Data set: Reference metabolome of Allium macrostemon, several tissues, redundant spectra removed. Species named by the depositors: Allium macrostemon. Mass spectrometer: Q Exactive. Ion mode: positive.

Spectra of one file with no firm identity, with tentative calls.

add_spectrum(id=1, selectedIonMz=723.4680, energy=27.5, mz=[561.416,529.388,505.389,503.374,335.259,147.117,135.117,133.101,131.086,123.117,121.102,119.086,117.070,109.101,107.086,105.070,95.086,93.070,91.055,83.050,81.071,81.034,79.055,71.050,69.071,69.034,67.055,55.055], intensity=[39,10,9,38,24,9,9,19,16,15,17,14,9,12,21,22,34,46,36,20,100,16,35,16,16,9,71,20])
Best ion formula, uncertain: C40H67O11+.
Annotated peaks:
561.416 C34H57O6+
505.389 C31H53O5+
503.374 C31H51O5+
335.259 C21H35O3+
147.117 C11H15+
135.117 C10H15+
133.101 C10H13+
131.086 C10H11+
123.117 C9H15+
121.102 C9H13+
119.086 C9H11+
117.070 C9H9+
109.101 C8H13+
107.086 C8H11+
105.070 C8H9+
95.086 C7H11+
93.070 C7H9+
91.055 C7H7+
83.050 C5H7O+
81.071 C6H9+
81.034 C5H5O+
79.055 C6H7+
71.050 C4H7O+
69.071 C5H9+
69.034 C4H5O+
67.055 C5H7+
55.055 C4H7+

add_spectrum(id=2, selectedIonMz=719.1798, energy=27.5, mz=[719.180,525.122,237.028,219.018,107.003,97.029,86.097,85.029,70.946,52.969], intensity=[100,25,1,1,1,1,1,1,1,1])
Best ion formula, uncertain: C31H36NaO18+.
Annotated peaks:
719.180 precursor
525.122 C21H26NaO14+

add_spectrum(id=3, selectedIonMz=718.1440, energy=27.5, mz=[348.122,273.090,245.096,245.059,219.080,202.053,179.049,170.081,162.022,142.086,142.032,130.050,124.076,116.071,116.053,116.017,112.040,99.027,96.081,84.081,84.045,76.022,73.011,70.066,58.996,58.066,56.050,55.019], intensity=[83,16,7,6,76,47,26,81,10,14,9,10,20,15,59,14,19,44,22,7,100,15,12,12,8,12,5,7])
Low-mass fragments fit 170.081 C8H12NO3+, 142.086 C7H12NO2+, 130.050 C5H8NO3+, 124.076 C7H10NO+, 116.071 C5H10NO2+, 112.040 C5H6NO2+, 96.081 C6H10N+.
